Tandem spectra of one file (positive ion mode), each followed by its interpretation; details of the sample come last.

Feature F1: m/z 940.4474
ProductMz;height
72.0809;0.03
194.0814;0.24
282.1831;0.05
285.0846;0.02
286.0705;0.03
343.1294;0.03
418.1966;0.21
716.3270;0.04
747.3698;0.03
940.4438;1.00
Small ions: 72.0809 C4H10N+. No formula scored well. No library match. RT = 4.7 min

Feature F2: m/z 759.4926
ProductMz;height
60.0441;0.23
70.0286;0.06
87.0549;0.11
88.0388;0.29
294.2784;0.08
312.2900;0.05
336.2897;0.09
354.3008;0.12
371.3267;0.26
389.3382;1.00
Small ions: 88.0388 C3H6NO2+, 87.0549 C3H7N2O+, 70.0286 C3H4NO+, 60.0441 C2H6NO+. No formula scored well. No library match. RT = 5.2 min

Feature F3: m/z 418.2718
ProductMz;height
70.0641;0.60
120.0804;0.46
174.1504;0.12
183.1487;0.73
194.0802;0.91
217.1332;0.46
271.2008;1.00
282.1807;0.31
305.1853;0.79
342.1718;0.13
Tentative composition C23H36N3O4+. (p = 0.60). RT = 4.8 min.
Assigned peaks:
70.0641 C4H8N+
120.0804 C8H10N+
183.1487 C10H19N2O+
194.0802 C10H12NO3+
217.1332 C13H17N2O+
271.2008 C14H27N2O3+ (loss of C9H9NO)
282.1807 C14H24N3O3+ (loss of C9H12O)
305.1853 C17H25N2O3+ (loss of C6H11NO)

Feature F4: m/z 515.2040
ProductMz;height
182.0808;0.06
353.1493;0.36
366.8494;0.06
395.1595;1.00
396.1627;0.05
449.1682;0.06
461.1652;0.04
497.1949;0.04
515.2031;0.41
Precursor loses C6H10O5 to 353.1493. Ranked ion formulas (unconfirmed): C26H31N2O9+ (score 0.30, explains 81%); C24H32N2NaO9+ (score 0.19, explains 81%). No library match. RT = 4.6 min

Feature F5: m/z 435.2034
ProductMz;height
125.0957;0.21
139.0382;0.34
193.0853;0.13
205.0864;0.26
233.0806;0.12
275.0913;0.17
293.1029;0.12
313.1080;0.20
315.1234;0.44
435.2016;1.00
[M+H]+ of C23H30O8; a weak lead is Asteltoxin B, CCC1OC2OC(C3OC3C=CC=Cc3oc(=O)cc(OC)c3C)C(O)C2(C)C1(C)O or something close to it. (p = 0.50). RT = 5.0 min.
Ranked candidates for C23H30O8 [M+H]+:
Asteltoxin B, CCC1OC2OC(C3OC3C=CC=Cc3oc(=O)cc(OC)c3C)C(O)C2(C)C1(C)O, p=0.19
CCC1OC2OC3C(O)C(C=CC=Cc4oc(=O)cc(OC)c4C)OC3C2(C)C1(C)O, p=0.14
CCC1OC2(C)C(O)C(C3OC3C=CC=Cc3oc(=O)cc(OC)c3C)OC1(C)C2O (in silico), p=0.03
something else, p=0.64
Assigned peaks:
125.0957 C8H13O+
139.0382 C7H7O3+
193.0853 C11H13O3+
205.0864 C12H13O3+
233.0806 C13H13O4+
275.0913 C15H15O5+ (loss of C8H16O3)
293.1029 C15H17O6+ (loss of C8H14O2)
315.1234 C18H19O5+ (loss of C5H12O3)
435.2016 precursor

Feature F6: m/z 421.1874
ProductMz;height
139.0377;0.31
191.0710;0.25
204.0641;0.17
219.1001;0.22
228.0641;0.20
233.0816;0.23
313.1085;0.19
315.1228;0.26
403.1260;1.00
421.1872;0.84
Tentative composition C22H29O8+. This scan alone may not settle the call. RT = 4.5 min

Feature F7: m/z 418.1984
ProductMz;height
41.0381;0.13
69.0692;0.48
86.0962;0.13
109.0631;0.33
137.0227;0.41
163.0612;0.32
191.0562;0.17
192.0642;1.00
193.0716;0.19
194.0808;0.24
Tentative composition C21H28N3O6+. (p = 0.51). RT = 4.6 min.
Ranked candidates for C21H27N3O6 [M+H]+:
O=C(NCCCCNCCCNC(=O)c1cccc(O)c1O)c1cccc(O)c1O, p=0.21
mygalin, O=C(NCCCCNCCCNC(=O)c1cc(O)ccc1O)c1cc(O)ccc1O, p=0.17
something else, p=0.62
Assigned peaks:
41.0381 C3H5+
69.0692 C5H9+
86.0962 C5H12N+
109.0631 C5H7N3+•
137.0227 C7H5O3+
163.0612 C9H9NO2+•
191.0562 C10H9NO3+•
192.0642 C10H10NO3+
193.0716 C10H11NO3+•
194.0808 C10H12NO3+

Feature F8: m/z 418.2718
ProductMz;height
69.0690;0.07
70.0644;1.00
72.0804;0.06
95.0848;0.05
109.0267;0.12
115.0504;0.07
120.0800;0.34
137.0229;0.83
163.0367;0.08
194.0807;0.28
Small ions: 120.0800 C8H10N+, 95.0848 C7H11+, 72.0804 C4H10N+, 70.0644 C4H8N+, 69.0690 C5H9+. Ranked ion formulas (unconfirmed): C23H36N3O4+ (score 0.16, explains 97%). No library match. RT = 4.8 min

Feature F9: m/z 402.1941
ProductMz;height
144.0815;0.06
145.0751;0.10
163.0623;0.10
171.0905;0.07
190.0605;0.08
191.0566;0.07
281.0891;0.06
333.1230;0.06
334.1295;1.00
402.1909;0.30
Ion C23H24N5O2+, likely [M+H]+ of C23H23N5O2; structure open. (p = 0.89). RT = 4.5 min.
Ranked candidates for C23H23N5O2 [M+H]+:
C=CC(C)(C)n1cnc(C=C2NC(=O)C3Cc4c([nH]c5ccccc45)CN3C2=O)c1 (in silico), p=0.06
C=CC(C)(C)C12C=c3c(O)nc(=Cc4cnc[nH]4)c(=O)n3C1N(C)c1ccccc12 (in silico), p=0.05
something else, p=0.89
Assigned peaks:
144.0815 C10H10N+
145.0751 C9H9N2+
163.0623 C9H9NO2+•
171.0905 C11H11N2+
190.0605 C9H8N3O2+
191.0566 C8H7N4O2+
334.1295 C18H16N5O2+ (loss of C5H8)
402.1909 precursor

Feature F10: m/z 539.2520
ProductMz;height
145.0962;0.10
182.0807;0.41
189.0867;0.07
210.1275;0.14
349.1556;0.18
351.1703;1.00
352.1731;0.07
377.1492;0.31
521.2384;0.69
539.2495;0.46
Precursor loses H2O to 521.2384. Small ions: 145.0962 C6H13N2O2+. Ranked ion formulas (unconfirmed): C28H35N4O7+ (score 0.17, explains 100%). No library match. RT = 5.0 min

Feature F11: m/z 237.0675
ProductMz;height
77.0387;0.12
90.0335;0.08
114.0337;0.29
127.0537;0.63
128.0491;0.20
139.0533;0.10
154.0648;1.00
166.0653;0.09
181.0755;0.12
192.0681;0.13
Ion C14H9N2O2+, likely [M+H]+ of C14H8N2O2; structure open. (p = 0.84). RT = 4.4 min.
Ranked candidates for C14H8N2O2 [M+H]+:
indazolo[2,3-a][3,1]benzoxazin-5-one, O=c1oc2c3ccccc3nn2c2ccccc12, p=0.19
Quinolactacide, O=C1c2c([nH]c3ccccc3c2=O)-c2cccn21, p=0.15
something else, p=0.66
Assigned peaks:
77.0387 C6H5+ (loss of C8H4N2O2)
90.0335 C6H4N+ (loss of C8H5NO2)
127.0537 C10H7+ (loss of C4H2N2O2)
128.0491 C9H6N+ (loss of C5H3NO2)
139.0533 C11H7+ (loss of C3H2N2O2)
154.0648 C11H8N+ (loss of C3HNO2)
166.0653 C12H8N+ (loss of C2HNO2)
181.0755 C12H9N2+ (loss of C2O2)
192.0681 C13H8N2+•

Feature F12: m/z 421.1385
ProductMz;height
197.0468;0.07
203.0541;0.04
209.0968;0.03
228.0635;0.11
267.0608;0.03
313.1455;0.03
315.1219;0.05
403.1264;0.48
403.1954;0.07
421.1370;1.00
Precursor loses H2O to 403.1264. Ranked ion formulas (unconfirmed): C16H26N2O9P+ (score 0.44, explains 82%); C18H26KN2O7+ (score 0.11, explains 82%). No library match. RT = 4.6 min

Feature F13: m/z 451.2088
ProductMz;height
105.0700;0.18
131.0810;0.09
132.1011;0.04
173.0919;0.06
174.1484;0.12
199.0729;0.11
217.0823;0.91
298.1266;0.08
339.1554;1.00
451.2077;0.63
Small ions: 105.0700 C8H9+. Ranked ion formulas (unconfirmed): C22H31N2O8+ (score 0.11, explains 88%). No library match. RT = 4.6 min

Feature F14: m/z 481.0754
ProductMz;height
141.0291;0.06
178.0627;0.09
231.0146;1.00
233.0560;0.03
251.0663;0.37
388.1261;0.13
Ion C20H21N2O8S2+, likely [M+H]+ of C20H20N2O8S2; structure open. (p = 0.72). RT = 5.0 min.
Ranked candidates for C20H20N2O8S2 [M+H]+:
Gliovirin, COc1ccc(C2SSC34CC56OC5C=CC(O)C6ON3C(=O)C2NC4=O)c(O)c1OC, p=0.43
something else, p=0.57
Assigned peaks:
141.0291 C5H5N2O3+
388.1261 C19H20N2O7+•

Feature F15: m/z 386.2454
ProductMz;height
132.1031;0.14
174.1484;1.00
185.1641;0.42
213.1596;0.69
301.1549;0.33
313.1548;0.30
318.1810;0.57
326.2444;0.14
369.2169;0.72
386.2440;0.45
Ion C22H32N3O3+, likely [M+H]+ of C22H31N3O3; structure open. (p = 0.71). RT = 4.6 min.
Assigned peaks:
174.1484 C9H20NO2+
185.1641 C10H21N2O+
213.1596 C11H21N2O2+ (loss of C11H11NO)
301.1549 C17H21N2O3+ (loss of C5H11N)
313.1548 C18H21N2O3+ (loss of C4H11N)
318.1810 C17H24N3O3+ (loss of C5H8)
369.2169 C22H29N2O3+ (loss of NH3)
386.2440 precursor

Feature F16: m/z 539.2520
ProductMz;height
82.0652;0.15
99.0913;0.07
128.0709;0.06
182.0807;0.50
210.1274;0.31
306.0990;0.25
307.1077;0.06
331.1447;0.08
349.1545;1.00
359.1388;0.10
Small ions: 128.0709 C6H10NO2+, 99.0913 C5H11N2+, 82.0652 C5H8N+. No formula scored well. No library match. RT = 4.9 min

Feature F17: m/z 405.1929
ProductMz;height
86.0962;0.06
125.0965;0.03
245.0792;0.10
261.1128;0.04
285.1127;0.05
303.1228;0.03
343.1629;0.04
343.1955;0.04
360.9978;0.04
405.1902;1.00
Small ions: 125.0965 C8H13O+, 86.0962 C5H12N+. No formula scored well. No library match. RT = 4.5 min

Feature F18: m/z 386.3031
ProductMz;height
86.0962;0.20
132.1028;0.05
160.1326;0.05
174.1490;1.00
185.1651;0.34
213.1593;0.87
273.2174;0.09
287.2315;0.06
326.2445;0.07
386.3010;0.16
Ion C20H40N3O4+, likely [M+H]+ of C20H39N3O4; structure open. Likely class: Polypeptides. (p = 0.85). RT = 4.6 min.
Assigned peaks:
86.0962 C5H12N+
160.1326 C8H18NO2+
174.1490 C9H20NO2+
185.1651 C10H21N2O+
213.1593 C11H21N2O2+ (loss of C9H19NO2)
273.2174 C14H29N2O3+ (loss of C6H11NO)
287.2315 C15H31N2O3+ (loss of C5H9NO)
386.3010 precursor

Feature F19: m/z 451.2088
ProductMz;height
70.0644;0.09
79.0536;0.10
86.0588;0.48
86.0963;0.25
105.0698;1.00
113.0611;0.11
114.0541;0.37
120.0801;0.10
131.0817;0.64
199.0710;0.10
Small ions: 120.0801 C8H10N+, 114.0541 C5H8NO2+, 105.0698 C8H9+, 86.0963 C5H12N+, 86.0588 C4H8NO+, 79.0536 C6H7+, 70.0644 C4H8N+. No formula scored well. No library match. RT = 4.6 min

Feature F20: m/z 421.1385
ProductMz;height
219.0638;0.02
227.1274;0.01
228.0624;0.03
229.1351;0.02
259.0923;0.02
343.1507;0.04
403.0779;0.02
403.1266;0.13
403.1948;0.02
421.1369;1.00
Ranked ion formulas (unconfirmed): C21H20F3N2O4+ (score 0.11, explains 78%). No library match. RT = 4.6 min

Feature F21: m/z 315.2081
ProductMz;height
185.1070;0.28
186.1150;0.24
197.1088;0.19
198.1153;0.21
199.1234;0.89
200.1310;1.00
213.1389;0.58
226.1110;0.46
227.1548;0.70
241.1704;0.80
Ion C19H27N2O2+, likely [M+H]+ of C19H26N2O2; structure open. (p = 0.78). RT = 5.2 min.
Assigned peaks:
185.1070 C12H13N2+ (loss of C7H14O2)
186.1150 C12H14N2+•
198.1153 C13H14N2+•
199.1234 C13H15N2+ (loss of C6H12O2)
200.1310 C13H16N2+•
213.1389 C14H17N2+ (loss of C5H10O2)
226.1110 C14H14N2O+•
227.1548 C15H19N2+ (loss of C4H8O2)
241.1704 C16H21N2+ (loss of C3H6O2)

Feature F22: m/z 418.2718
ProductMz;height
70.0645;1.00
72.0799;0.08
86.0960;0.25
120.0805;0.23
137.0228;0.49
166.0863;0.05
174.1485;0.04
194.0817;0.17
Small ions: 120.0805 C8H10N+, 86.0960 C5H12N+, 72.0799 C4H10N+, 70.0645 C4H8N+. Ranked ion formulas (unconfirmed): C23H36N3O4+ (score 0.20, explains 87%). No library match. RT = 4.7 min

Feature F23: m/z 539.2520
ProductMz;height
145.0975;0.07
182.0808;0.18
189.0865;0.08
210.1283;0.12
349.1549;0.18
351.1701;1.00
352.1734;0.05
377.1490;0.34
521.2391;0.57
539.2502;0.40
Precursor loses H2O to 521.2391. Ranked ion formulas (unconfirmed): C28H35N4O7+ (score 0.17, explains 100%). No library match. RT = 4.9 min

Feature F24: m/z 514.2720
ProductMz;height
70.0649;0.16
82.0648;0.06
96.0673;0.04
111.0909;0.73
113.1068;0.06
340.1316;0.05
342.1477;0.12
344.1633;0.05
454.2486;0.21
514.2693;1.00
Precursor loses C2H4O2 to 454.2486. Small ions: 113.1068 C6H13N2+, 111.0909 C6H11N2+, 82.0648 C5H8N+, 70.0649 C4H8N+. No formula scored well. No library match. RT = 5.1 min

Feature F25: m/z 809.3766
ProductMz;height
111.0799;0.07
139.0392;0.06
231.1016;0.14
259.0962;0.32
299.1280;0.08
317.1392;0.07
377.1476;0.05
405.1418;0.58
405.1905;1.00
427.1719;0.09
Tentative composition C44H57O14+. (p = 0.69). RT = 5.1 min.
Assigned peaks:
111.0799 C7H11O+
139.0392 C7H7O3+
231.1016 C14H15O3+
259.0962 C15H15O4+
299.1280 C18H19O4+
317.1392 C18H21O5+
405.1905 C22H29O7+
427.1719 C24H27O7+

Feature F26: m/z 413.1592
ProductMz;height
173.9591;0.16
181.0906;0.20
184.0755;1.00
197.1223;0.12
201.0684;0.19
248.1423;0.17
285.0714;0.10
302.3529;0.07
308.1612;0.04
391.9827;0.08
Ranked ion formulas (unconfirmed): C19H29N2O4S2+ (score 0.12, explains 81%). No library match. RT = 4.7 min

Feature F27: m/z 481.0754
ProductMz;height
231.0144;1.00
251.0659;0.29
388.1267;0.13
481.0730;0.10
Ion C20H21N2O8S2+, likely [M+H]+ of C20H20N2O8S2; structure open. (p = 0.72). RT = 5.0 min.
Ranked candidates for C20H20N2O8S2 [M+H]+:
Gliovirin, COc1ccc(C2SSC34CC56OC5C=CC(O)C6ON3C(=O)C2NC4=O)c(O)c1OC, p=0.43
something else, p=0.57
Assigned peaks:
388.1267 C19H20N2O7+•
481.0730 precursor

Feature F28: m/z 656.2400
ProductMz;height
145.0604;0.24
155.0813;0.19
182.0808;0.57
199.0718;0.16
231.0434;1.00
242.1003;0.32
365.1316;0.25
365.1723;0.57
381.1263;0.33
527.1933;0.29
Precursor loses C5H7NO3 to 527.1933. No formula scored well. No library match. RT = 5.0 min

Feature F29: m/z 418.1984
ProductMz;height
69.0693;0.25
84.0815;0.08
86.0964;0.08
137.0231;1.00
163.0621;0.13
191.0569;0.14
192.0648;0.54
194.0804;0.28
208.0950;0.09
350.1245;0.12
Tentative composition C21H28N3O6+. (p = 0.51). RT = 4.6 min.
Ranked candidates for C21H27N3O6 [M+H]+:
O=C(NCCCCNCCCNC(=O)c1cccc(O)c1O)c1cccc(O)c1O, p=0.21
mygalin, O=C(NCCCCNCCCNC(=O)c1cc(O)ccc1O)c1cc(O)ccc1O, p=0.17
something else, p=0.62
Assigned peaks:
69.0693 C5H9+
84.0815 C5H10N+
86.0964 C5H12N+
137.0231 C7H5O3+
163.0621 C9H9NO2+•
191.0569 C10H9NO3+•
192.0648 C10H10NO3+
194.0804 C10H12NO3+
208.0950 C11H14NO3+
350.1245 C20H18N2O4+•

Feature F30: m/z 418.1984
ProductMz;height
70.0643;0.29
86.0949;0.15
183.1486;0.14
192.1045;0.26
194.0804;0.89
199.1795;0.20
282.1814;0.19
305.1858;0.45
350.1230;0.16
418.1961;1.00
Tentative composition C21H28N3O6+. (p = 0.56). RT = 4.7 min.
Ranked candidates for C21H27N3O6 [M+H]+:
O=C(NCCCCNCCCNC(=O)c1cccc(O)c1O)c1cccc(O)c1O, p=0.32
mygalin, O=C(NCCCCNCCCNC(=O)c1cc(O)ccc1O)c1cc(O)ccc1O, p=0.05
CN(CCCNC(=O)c1cccc(O)c1O)CCCNC(=O)c1cccc(O)c1O (in silico), p=0.03
something else, p=0.60
Assigned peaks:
70.0643 C4H8N+
183.1486 C10H19N2O+
194.0804 C10H12NO3+
199.1795 C11H23N2O+
282.1814 C14H24N3O3+ (loss of C7H4O3)
305.1858 C17H25N2O3+ (loss of C4H3NO3)
350.1230 C20H18N2O4+•
418.1961 precursor

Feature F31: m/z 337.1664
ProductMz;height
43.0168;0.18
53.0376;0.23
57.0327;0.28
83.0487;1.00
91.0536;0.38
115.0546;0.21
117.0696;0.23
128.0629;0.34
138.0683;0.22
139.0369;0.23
Tentative composition C18H25O6+. (p = 0.53). RT = 4.5 min.
Assigned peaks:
43.0168 C2H3O+
53.0376 C4H5+
57.0327 C3H5O+
83.0487 C5H7O+
91.0536 C7H7+
115.0546 C9H7+
117.0696 C9H9+
138.0683 C8H10O2+•

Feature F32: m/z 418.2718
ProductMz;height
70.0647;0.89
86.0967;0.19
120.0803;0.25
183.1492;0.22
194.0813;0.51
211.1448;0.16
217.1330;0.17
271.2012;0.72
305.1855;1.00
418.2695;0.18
Tentative composition C23H36N3O4+. (p = 0.60). RT = 4.7 min.
Assigned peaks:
70.0647 C4H8N+
86.0967 C5H12N+
120.0803 C8H10N+
183.1492 C10H19N2O+
194.0813 C10H12NO3+
211.1448 C11H19N2O2+
217.1330 C13H17N2O+
271.2012 C14H27N2O3+ (loss of C9H9NO)
305.1855 C17H25N2O3+ (loss of C6H11NO)
418.2695 precursor

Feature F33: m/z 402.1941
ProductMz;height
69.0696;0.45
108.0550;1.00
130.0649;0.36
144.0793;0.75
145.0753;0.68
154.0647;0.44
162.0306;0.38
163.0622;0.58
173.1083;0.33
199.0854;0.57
Ion C23H24N5O2+, likely [M+H]+ of C23H23N5O2; structure open. This scan alone may not settle the call. (p = 0.87). RT = 4.5 min.
Assigned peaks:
69.0696 C5H9+
108.0550 C5H6N3+
130.0649 C9H8N+
144.0793 C10H10N+
145.0753 C9H9N2+
154.0647 C11H8N+
163.0622 C9H9NO2+•
199.0854 C12H11N2O+

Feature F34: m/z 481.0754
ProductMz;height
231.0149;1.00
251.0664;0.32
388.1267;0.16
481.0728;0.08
Ion C20H21N2O8S2+, likely [M+H]+ of C20H20N2O8S2; structure open. (p = 0.72). RT = 5.0 min.
Ranked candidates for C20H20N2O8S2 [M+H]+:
Gliovirin, COc1ccc(C2SSC34CC56OC5C=CC(O)C6ON3C(=O)C2NC4=O)c(O)c1OC, p=0.43
something else, p=0.57
Assigned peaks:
388.1267 C19H20N2O7+•
481.0728 precursor

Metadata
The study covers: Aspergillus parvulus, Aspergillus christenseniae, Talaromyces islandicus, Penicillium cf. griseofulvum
Instrument: 6545 Q-TOF LC/MS
Study design: Screening of filamentous fungi for production of quinones (toluquinone, terreic acid, anthraquinones) on several agar and liquid media. Extracts of colonies, agar or supernatant were analysed by UHPLC-DAD-QTOF MS to see which strains and media yield the quinones.
Dataset: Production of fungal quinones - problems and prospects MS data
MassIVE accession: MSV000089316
